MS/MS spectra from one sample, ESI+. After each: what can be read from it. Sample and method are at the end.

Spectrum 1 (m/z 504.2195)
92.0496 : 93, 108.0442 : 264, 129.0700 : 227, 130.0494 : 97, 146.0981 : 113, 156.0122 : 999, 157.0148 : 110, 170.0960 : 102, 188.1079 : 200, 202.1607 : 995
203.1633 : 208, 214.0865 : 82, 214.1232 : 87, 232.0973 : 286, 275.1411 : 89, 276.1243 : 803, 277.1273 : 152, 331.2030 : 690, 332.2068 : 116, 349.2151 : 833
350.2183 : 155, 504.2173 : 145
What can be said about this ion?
Ion formula probably C25H34N3O6S+. Class: Benzene and substituted derivatives. Eluted at 4.7 min.
Annotated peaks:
504.2173 C25H34N3O6S+ (precursor)
232.0973 C13H14NO3+
214.1232 C14H16NO+
188.1079 C12H14NO+
170.0960 C12H12N+
156.0122 C6H6NO2S+
146.0981 C7H16NS+
130.0494 C5H8NO3+
129.0700 C10H9+
108.0442 C6H6NO+
92.0496 C6H6N+

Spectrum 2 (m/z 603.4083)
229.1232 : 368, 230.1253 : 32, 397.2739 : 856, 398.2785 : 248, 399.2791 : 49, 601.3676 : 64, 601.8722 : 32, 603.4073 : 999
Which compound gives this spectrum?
Ion formula probably C37H56NaO5+. Eluted at 8.7 min.
Annotated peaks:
603.4073 C37H56NaO5+ (precursor)
229.1232 C15H17O2+

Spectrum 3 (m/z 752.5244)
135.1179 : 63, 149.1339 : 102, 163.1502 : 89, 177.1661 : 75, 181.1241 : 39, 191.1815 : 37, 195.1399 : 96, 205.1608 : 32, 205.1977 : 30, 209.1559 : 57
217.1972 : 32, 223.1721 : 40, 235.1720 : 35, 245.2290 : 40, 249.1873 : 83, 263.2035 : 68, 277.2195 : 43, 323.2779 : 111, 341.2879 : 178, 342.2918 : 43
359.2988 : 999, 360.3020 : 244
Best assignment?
Ion formula probably C38H74NO13+. This scan alone may not settle the call. Eluted at 6.8 min.
Annotated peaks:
149.1339 C11H17+
135.1179 C10H15+

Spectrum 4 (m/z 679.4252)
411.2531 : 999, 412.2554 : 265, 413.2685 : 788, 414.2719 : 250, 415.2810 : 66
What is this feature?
Ion formula probably C34H63O13+. This ion alone may not settle the call. Some main peaks are unassigned, so the spectrum may be mixed. Eluted at 5.6 min.

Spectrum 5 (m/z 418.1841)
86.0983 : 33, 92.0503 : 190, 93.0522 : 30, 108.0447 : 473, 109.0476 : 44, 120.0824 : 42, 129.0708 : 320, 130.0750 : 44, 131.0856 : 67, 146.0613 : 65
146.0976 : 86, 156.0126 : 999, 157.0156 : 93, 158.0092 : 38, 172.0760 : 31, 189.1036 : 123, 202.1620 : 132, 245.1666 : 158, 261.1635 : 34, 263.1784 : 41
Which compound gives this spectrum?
Tentatively CC(C)CN(CC1OC(=O)NC1Cc1ccccc1)S(=O)(=O)c1ccc(N)cc1 or a related isomer (C21H27N3O4S, [M+H]+). Class: Benzene and substituted derivatives. Eluted at 4.5 min.
Annotated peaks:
263.1784 C20H23+
156.0126 C6H6NO2S+
146.0976 C10H12N+
146.0613 C9H8NO+
131.0856 C10H11+
129.0708 C10H9+
120.0824 C5H14NS+
108.0447 C6H6NO+
92.0503 C6H6N+
Chance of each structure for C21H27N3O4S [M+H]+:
0.35 CC(C)CN(CC1OC(=O)NC1Cc1ccccc1)S(=O)(=O)c1ccc(N)cc1
0.07 CC(C)CN(CC(O)C(Cc1ccccc1)N=C=O)S(=O)(=O)c1ccc(N)cc1
0.58 something else

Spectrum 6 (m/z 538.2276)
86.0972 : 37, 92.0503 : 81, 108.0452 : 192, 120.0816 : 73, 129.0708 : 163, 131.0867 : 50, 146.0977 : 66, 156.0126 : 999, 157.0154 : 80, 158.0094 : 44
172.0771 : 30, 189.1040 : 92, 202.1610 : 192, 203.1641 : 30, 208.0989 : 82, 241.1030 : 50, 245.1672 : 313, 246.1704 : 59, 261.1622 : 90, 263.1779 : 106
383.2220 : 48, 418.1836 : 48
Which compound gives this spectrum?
Ion formula probably C25H36N3O8S+. Eluted at 4.5 min.
Annotated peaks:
418.1836 C22H28NO7+
245.1672 C12H25N2OS+
208.0989 C8H18NO3S+
202.1610 C11H24NS+
189.1040 C8H17N2OS+
158.0094 C5H4NO5+
146.0977 C10H12N+
131.0867 C10H11+
129.0708 C10H9+
120.0816 C8H10N+
108.0452 C6H6NO+
92.0503 C6H6N+
Chance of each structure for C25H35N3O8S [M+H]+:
0.10 CC(C)CN(CC(O)C(Cc1ccccc1)NC(=O)OC(CCO)C(=O)O)S(=O)(=O)c1ccc(N)cc1 (in silico)
0.90 something else

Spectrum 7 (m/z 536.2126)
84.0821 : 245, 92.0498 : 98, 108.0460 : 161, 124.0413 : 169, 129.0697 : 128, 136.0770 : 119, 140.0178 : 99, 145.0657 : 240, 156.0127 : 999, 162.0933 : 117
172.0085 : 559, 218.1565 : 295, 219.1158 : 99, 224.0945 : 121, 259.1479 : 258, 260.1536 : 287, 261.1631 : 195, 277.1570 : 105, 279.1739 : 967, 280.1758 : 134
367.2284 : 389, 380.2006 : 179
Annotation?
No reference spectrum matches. No formula scored well. By mass alone: 92.0498 C6H6N+, 84.0821 C5H10N+. Often a marker: 84.0821 (lysine or pipecolate immonium); isomers are possible. Eluted at 4.4 min.

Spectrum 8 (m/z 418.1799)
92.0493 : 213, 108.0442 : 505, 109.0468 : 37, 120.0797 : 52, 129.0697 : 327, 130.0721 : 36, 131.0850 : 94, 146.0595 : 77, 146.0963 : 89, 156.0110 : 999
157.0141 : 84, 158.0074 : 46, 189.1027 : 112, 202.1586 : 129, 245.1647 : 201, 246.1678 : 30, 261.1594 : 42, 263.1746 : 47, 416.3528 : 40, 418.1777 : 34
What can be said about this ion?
Tentatively CC(C)CN(CC1OC(=O)NC1Cc1ccccc1)S(=O)(=O)c1ccc(N)cc1 or a related isomer (C21H27N3O4S, [M+H]+). Class: Benzene and substituted derivatives. Eluted at 5.1 min.
Annotated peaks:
418.1777 C21H28N3O4S+ (precursor)
263.1746 C15H23N2O2+
261.1594 C15H21N2O2+
245.1647 C15H21N2O+
202.1586 C14H20N+
189.1027 C11H13N2O+
156.0110 C6H6NO2S+
146.0963 C10H12N+
146.0595 C9H8NO+
131.0850 C10H11+
129.0697 C10H9+
120.0797 C8H10N+
108.0442 C6H6NO+
92.0493 C6H6N+
Chance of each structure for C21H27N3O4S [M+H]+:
0.35 CC(C)CN(CC1OC(=O)NC1Cc1ccccc1)S(=O)(=O)c1ccc(N)cc1
0.07 CC(C)CN(CC(O)C(Cc1ccccc1)N=C=O)S(=O)(=O)c1ccc(N)cc1
0.58 something else

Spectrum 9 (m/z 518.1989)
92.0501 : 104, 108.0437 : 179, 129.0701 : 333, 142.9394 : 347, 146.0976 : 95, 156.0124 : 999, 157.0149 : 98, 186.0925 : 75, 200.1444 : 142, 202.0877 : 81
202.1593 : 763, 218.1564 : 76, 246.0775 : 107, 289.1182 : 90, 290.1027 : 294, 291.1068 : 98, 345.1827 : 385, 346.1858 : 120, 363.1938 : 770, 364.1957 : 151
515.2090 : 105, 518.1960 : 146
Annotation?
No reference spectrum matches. Tentative formulas, best first: C21H32N3O12+, score 0.16. By mass alone: 129.0701 C10H9+, 92.0501 C6H6N+. Eluted at 4.7 min.

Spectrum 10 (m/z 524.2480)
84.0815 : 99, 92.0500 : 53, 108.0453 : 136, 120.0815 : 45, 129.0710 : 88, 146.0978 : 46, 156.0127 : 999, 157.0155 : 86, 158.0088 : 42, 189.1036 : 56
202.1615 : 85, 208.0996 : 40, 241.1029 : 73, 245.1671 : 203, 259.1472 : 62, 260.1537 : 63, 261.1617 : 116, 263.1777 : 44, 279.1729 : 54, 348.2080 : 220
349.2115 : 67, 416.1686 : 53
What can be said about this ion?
Ion formula probably C25H38N3O7S+. Eluted at 4.5 min.
Annotated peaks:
416.1686 C22H26NO7+
245.1671 C12H25N2OS+
202.1615 C11H24NS+
158.0088 C5H4NO5+
146.0978 C10H12N+
129.0710 C10H9+
120.0815 C8H10N+
108.0453 C6H6NO+
92.0500 C6H6N+
84.0815 C5H10N+

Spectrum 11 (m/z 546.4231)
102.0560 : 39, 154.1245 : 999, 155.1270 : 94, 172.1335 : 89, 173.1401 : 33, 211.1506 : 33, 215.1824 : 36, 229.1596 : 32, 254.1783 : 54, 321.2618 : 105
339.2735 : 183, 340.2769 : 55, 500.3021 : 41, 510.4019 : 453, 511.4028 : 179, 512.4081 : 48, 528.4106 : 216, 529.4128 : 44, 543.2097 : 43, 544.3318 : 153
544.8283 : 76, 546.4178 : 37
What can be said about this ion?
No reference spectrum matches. No formula scored well. Mass differences fit H2O to 528.4106, 2 H2O to 510.4019. Eluted at 6.5 min.

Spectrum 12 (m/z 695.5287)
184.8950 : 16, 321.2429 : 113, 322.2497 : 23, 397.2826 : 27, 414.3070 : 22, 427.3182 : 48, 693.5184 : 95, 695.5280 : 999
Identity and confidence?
Ion formula probably C42H72NaO6+. This scan alone may not settle the call. Eluted at 9.3 min.

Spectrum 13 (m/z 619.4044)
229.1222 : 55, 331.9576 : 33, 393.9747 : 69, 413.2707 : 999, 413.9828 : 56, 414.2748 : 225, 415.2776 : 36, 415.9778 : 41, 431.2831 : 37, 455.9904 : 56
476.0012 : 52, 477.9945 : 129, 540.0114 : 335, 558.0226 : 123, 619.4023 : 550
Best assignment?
Ion formula probably C39H55O6+. This spectrum alone may not be enough to confirm it. Eluted at 7.9 min.
Annotated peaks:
619.4023 C39H55O6+ (precursor)
413.2707 C26H37O4+
229.1222 C15H17O2+
Chance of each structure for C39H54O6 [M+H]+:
0.07 3-O-cis-Coumaroylmaslinic acid, CC1(C)CCC2(C(=O)O)CCC3(C)C(=CCC4C5(C)CC(O)C(OC(=O)C=Cc6ccc(O)cc6)C(C)(C)C5CCC43C)C2C1
0.04 CC1CCC2(C(=O)O)CCC3(C)C(=CCC4C5(C)CC(O)C(OC(=O)C=Cc6ccc(O)cc6)C(C)(C)C5CCC43C)C2C1C
0.89 something else

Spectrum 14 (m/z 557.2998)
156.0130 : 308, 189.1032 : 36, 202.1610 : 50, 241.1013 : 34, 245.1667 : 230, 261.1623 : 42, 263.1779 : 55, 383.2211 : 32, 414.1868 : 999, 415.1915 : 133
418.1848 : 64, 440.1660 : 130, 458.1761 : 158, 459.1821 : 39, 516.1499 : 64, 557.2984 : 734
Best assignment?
Tentatively OCCOCCOCCOCCOCCOCCOCCOCCOCCOCCOc1ccccc1 (C26H46O11, [M+Na]+). Class: Phenol ethers. This ion alone may not settle the call. Eluted at 4.5 min.

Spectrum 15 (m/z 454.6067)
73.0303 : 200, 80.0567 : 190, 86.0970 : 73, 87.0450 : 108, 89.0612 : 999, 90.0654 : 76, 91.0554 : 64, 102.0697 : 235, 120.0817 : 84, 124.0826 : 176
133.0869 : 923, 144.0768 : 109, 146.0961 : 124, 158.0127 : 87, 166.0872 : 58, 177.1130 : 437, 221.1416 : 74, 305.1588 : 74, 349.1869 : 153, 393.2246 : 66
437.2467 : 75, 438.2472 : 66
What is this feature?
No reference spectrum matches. No formula scored well. By mass alone: 89.0612 C4H9O2+, 87.0450 C4H7O2+, 86.0970 C5H12N+. Often a marker: 89.0612 (polyethylene glycol unit); isomers are possible. Eluted at 4.2 min.

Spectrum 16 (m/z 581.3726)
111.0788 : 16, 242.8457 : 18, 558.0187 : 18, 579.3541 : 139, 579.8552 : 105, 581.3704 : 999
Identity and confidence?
Ion formula probably C30H54NaO9+. This ion alone may not settle the call. Eluted at 9.0 min.

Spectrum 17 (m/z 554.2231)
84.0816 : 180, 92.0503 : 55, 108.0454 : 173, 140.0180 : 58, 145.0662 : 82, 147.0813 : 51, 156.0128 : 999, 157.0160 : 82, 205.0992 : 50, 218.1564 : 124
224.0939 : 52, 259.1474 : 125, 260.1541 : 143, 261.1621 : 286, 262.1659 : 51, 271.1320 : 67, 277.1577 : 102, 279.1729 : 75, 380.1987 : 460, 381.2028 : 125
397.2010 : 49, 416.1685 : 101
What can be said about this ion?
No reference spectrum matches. Tentative formulas, best first: C30H36NO7S+, score 0.17. By mass alone: 84.0816 C5H10N+. Often a marker: 84.0816 (lysine or pipecolate immonium); isomers are possible. Eluted at 4.0 min.

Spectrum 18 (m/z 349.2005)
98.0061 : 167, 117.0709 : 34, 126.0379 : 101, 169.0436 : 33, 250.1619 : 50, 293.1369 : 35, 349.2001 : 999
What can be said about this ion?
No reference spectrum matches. Tentative formulas, best first: C16H33N2O2S2+, score 0.10. Mass differences fit C4H8 to 293.1369. Eluted at 5.4 min.

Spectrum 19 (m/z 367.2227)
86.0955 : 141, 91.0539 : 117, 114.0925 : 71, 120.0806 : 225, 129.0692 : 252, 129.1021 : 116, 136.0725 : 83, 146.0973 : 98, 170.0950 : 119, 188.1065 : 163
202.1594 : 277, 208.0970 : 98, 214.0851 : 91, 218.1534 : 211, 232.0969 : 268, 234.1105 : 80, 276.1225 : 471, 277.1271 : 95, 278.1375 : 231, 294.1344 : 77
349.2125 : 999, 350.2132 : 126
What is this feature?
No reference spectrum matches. Tentative formulas, best first: C19H31N2O5+, score 0.79. Top candidate: [M+H]+ of C19H30N2O5. Assuming C19H31N2O5+: peaks explained: 349.2125 C19H29N2O4+, 294.1344 C15H20NO5+, 278.1375 C15H20NO4+, 234.1105 C13H16NO3+, 218.1534 C14H20NO+, 208.0970 C11H14NO3+, 202.1594 C14H20N+, 188.1065 C12H14NO+, 170.0950 C12H12N+, 146.0973 C10H12N+, 129.1021 C6H13N2O+, 129.0692 C10H9+, 120.0806 C8H10N+, 114.0925 C6H12NO+, 91.0539 C7H7+, 86.0955 C5H12N+. Mass differences fit H2O to 349.2125. Eluted at 2.9 min.

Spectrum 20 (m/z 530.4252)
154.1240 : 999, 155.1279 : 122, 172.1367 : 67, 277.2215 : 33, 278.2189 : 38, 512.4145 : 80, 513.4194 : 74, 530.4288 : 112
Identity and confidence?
[M+H]+ of C33H55NO4, probably CC(CCC(=O)NCC1(CC(=O)O)CCCCC1)C1CCC2C3CCC4CC(O)CCC4(C)C3CCC12C. Class: Steroids and steroid derivatives. Eluted at 7.3 min.
Annotated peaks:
154.1240 C9H16NO+
Chance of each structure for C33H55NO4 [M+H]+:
0.73 CC(CCC(=O)NCC1(CC(=O)O)CCCCC1)C1CCC2C3CCC4CC(O)CCC4(C)C3CCC12C
0.27 something else

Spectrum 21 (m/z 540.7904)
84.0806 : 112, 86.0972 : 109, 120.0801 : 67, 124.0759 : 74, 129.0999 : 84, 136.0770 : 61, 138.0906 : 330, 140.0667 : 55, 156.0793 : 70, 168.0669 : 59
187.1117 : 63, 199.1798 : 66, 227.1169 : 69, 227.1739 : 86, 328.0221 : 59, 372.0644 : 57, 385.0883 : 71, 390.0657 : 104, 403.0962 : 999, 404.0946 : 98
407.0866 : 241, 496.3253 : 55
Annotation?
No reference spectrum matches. No formula scored well. By mass alone: 86.0972 C5H12N+, 84.0806 C5H10N+. Eluted at 2.9 min.

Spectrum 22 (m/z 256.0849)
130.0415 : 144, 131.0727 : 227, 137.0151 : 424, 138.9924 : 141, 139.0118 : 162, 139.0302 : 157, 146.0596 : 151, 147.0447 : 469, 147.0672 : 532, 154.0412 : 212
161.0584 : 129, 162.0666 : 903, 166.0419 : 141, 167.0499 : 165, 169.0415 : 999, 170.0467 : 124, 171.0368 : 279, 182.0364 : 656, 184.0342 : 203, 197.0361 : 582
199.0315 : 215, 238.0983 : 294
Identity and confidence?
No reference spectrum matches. Tentative formulas, best first: C11H15ClN3O2+, score 0.20. Eluted at 3.0 min.

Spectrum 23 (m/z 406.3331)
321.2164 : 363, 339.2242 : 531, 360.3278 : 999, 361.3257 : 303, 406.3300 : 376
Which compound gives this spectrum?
Ion formula probably C25H44NO3+. Eluted at 8.4 min.

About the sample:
Organism: Homo sapiens
Mass spectrometer: maXis
Preparation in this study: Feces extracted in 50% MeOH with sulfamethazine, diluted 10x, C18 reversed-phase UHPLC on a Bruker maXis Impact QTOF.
This injection: material: feces; method: C18 RP-UHPLC, Bruker maXis Impact; clinical group: HIV infection with opioid and methamphetamine addiction; treatment: with buffer; extract: 50% methanol
Dataset: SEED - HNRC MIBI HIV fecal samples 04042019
